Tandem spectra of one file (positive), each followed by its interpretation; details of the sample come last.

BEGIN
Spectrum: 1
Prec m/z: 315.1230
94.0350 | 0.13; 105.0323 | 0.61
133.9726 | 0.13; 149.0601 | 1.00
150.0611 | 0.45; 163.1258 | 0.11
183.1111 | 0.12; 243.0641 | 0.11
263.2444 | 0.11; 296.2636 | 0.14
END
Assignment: [M+H]+ of C18H18O5, probably Diethylene glycol dibenzoate, O=C(OCCOCCOC(=O)c1ccccc1)c1ccccc1. Elutes at 7.8 min.

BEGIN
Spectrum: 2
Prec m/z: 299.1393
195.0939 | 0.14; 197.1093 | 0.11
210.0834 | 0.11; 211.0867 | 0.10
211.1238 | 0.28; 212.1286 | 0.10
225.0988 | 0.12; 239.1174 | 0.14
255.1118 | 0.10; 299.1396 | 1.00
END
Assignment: Ion formula probably C17H19N2O3+. Elutes at 7.9 min.

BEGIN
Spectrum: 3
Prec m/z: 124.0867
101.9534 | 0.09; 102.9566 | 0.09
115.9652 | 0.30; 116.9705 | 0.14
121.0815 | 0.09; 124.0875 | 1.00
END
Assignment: The ion is C6H10N3+. This scan alone may not settle the call. Elutes at 7.7 min.

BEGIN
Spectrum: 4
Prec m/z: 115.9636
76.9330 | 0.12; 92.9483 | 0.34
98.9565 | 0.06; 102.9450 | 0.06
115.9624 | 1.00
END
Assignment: Likely inorganic or metal-containing ion. Elutes at 7.6 min.

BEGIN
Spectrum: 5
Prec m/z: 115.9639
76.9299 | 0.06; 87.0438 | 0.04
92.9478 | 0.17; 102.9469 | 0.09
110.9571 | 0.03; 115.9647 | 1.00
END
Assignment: Likely inorganic or metal-containing ion. Elutes at 7.6 min.

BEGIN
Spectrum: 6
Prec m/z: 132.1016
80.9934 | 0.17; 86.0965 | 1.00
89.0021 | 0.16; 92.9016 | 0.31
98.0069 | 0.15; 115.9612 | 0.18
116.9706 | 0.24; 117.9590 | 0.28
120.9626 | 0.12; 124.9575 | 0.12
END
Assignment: The ion is C6H14NO2+. This scan alone may not settle the call. Some main peaks are unassigned, so the spectrum may be mixed. Elutes at 7.7 min.

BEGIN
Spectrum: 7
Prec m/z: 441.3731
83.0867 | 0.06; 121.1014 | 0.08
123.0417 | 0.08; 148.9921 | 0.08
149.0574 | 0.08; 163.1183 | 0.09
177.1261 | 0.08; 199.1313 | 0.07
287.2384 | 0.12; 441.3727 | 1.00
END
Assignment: Ion formula probably C30H49O2+. Elutes at 7.8 min.

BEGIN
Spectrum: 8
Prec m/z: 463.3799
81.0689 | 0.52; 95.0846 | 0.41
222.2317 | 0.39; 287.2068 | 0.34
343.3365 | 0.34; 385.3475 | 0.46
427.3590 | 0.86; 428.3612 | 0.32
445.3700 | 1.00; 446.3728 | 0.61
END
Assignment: The ion is C29H51O4+. This scan alone may not settle the call. Elutes at 7.5 min.

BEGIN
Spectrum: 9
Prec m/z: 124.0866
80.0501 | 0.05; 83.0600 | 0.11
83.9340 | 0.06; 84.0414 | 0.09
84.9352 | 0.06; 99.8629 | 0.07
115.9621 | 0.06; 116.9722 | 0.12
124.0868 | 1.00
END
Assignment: Ion formula probably C6H10N3+. Elutes at 7.7 min.

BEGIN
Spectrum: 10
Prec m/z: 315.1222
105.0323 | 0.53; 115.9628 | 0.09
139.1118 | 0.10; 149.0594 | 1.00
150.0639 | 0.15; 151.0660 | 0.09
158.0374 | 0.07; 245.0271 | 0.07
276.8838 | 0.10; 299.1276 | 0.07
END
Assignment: [M+H]+ of C18H18O5, probably Diethylene glycol dibenzoate, O=C(OCCOCCOC(=O)c1ccccc1)c1ccccc1. This scan alone may not settle the call. Elutes at 7.8 min.
Chance of each structure for C18H18O5 [M+H]+: Diethylene glycol dibenzoate, O=C(OCCOCCOC(=O)c1ccccc1)c1ccccc1: 0.87 | none of these: 0.13
Assigned peaks: 149.0594 C9H9O2+ (*CCOC(=O)c1ccccc1)

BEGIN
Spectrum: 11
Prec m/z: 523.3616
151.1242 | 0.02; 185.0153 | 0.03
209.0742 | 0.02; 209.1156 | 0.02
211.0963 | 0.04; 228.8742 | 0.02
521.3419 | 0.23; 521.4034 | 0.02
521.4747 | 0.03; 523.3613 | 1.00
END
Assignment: Ion formula probably C28H52NaO7+. This scan alone may not settle the call. Elutes at 7.4 min.

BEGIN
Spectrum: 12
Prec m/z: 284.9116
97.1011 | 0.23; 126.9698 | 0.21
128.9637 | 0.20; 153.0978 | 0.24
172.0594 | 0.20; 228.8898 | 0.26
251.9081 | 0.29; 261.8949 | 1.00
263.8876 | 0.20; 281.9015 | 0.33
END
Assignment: Likely inorganic or metal-containing ion. Elutes at 7.6 min.

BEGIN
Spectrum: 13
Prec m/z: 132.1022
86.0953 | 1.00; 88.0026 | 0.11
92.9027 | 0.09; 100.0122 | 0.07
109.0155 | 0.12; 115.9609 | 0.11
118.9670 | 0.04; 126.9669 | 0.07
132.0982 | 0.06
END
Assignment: The ion is C6H14NO2+. This scan alone may not settle the call. Elutes at 7.6 min.

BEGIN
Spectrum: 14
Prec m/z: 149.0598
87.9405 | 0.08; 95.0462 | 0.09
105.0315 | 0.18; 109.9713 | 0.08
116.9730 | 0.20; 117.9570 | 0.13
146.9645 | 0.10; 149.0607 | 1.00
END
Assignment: Ion C9H9O2+, likely [M+H]+ of C9H8O2; structure open. Elutes at 7.6 min.

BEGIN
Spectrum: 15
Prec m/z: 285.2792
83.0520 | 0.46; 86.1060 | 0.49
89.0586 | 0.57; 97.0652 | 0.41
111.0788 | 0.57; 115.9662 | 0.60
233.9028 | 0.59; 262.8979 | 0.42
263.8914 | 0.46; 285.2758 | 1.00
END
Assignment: Unassigned. Elutes at 7.9 min.

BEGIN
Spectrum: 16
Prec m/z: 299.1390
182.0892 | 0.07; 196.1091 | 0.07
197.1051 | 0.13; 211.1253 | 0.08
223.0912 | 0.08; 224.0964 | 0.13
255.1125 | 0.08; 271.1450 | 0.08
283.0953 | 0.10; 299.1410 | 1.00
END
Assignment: Neutral losses: CO to 271.1450. Elutes at 7.9 min.

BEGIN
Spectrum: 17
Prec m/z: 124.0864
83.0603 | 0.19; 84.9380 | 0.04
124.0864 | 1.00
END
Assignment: Likely inorganic or metal-containing ion. This scan alone may not settle the call. Elutes at 7.8 min.

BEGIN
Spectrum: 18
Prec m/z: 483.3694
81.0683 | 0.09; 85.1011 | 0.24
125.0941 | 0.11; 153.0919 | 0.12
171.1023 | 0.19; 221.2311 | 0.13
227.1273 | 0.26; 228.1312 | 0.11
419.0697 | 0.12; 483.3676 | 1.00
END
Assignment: Small ions: 85.1011 C6H13+. Elutes at 7.4 min.

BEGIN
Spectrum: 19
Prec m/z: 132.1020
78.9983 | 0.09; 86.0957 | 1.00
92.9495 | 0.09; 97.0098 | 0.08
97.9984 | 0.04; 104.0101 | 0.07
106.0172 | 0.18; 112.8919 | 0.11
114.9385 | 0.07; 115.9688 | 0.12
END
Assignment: Tentatively Leucine, CC(C)CC(N)C(=O)O or a related isomer (C6H13NO2, [M+H]+). Elutes at 7.7 min.
Chance of each structure for C6H13NO2 [M+H]+: Leucine, CC(C)CC(N)C(=O)O: 0.50 | Isoleucine, CCC(C)C(N)C(=O)O: 0.07 | none of these: 0.43
Assigned peaks: 86.0957 C5H12N+ (loss of CH2O2)

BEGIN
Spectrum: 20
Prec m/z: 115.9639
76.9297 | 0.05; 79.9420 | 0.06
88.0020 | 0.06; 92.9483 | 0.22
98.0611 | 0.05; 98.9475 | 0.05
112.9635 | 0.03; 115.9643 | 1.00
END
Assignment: Likely inorganic or metal-containing ion. Elutes at 7.6 min.

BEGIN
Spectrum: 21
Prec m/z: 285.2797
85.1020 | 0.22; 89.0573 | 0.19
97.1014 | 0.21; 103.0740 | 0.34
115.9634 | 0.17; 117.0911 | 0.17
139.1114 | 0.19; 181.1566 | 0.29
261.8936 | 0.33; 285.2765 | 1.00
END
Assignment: Small ions: 117.0911 C6H13O2+, 97.1014 C7H13+. Elutes at 7.9 min.

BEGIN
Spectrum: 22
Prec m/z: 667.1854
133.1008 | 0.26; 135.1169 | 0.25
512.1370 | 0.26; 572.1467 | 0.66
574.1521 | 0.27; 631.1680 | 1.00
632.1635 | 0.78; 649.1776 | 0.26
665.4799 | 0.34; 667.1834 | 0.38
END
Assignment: Ion formula probably C28H36NaO17+. This scan alone may not settle the call. Elutes at 7.8 min.

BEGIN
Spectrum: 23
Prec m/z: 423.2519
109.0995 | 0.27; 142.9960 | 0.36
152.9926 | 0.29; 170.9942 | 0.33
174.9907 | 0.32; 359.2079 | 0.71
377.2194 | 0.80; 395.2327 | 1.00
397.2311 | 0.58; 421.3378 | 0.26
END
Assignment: Not annotated. Elutes at 7.9 min.

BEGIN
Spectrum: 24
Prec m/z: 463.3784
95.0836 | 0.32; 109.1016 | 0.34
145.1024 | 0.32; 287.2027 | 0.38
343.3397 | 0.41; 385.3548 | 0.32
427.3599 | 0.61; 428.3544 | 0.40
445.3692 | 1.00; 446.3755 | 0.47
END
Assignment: Ion formula probably C29H51O4+. Elutes at 7.5 min.

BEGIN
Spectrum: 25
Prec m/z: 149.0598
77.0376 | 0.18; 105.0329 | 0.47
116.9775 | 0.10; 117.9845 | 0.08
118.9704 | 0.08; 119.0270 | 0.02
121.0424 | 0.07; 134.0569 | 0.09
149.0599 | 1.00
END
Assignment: [M+H]+ of C9H8O2; best candidate, uncertain: Cinnamic acid, O=C(O)C=Cc1ccccc1. Elutes at 7.6 min.
Chance of each structure for C9H8O2 [M+H]+: Cinnamic acid, O=C(O)C=Cc1ccccc1: 0.56 | Vinyl benzoate, C=COC(=O)c1ccccc1: 0.13 | none of these: 0.31
Assigned peaks: 77.0376 C6H5+ (loss of C3H4O2) | 105.0329 C7H5O+ (loss of C2H4O) | 149.0599 C9H9O2+ (precursor)

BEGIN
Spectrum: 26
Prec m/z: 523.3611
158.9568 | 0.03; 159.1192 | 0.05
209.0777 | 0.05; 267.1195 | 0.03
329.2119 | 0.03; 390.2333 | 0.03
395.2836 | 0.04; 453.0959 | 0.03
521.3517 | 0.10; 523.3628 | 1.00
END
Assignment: Ion formula probably C28H52NaO7+. This scan alone may not settle the call. Elutes at 7.4 min.

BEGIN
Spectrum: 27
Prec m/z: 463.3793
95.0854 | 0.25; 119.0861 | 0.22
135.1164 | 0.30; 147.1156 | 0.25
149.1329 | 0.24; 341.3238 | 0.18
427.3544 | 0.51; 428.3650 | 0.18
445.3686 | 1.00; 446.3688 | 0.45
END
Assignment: Ion formula probably C29H51O4+. Elutes at 7.5 min.

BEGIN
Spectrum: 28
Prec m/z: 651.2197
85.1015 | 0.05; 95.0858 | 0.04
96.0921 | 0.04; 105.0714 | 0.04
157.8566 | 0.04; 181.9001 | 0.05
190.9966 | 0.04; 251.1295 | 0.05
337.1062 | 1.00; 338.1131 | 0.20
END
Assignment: Ion formula probably C36H36NaO10+. Elutes at 7.4 min.
Assigned peaks: 85.1015 C6H13+ | 95.0858 C7H11+ | 337.1062 C20H17O5+ | 338.1131 C18H19NaO5+•

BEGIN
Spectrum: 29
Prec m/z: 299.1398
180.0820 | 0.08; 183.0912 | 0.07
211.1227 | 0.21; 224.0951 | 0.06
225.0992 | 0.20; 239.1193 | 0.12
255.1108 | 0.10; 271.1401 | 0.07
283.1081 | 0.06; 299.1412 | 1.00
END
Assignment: Neutral losses: C2H4O2 to 239.1193. Elutes at 7.9 min.

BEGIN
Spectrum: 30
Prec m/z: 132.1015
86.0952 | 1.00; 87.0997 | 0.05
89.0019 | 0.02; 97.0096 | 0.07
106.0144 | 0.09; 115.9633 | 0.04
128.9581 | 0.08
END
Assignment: The ion is C6H14NO2+. This scan alone may not settle the call. Elutes at 7.6 min.

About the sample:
Organism: Homo sapiens
MS platform: maXis
Preparation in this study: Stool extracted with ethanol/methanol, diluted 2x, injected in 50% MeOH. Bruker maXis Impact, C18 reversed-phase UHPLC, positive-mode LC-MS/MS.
Clinical group: vaginal birth
Extract: 90% EtOH
Material: stool
Treatment: antibiotic use within <1 week
Title: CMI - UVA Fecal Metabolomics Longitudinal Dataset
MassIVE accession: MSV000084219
